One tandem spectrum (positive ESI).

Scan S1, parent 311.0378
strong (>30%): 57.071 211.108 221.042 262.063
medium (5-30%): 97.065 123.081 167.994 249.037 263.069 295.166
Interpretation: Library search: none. No confident formula. By mass alone: 97.065 C6H9O+, 57.071 C4H9+. RT = 1198 s

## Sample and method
Source given for the study: environmental samples
Sample metadata: material: fracking fluid; method: amino acid targeted analysis
Project: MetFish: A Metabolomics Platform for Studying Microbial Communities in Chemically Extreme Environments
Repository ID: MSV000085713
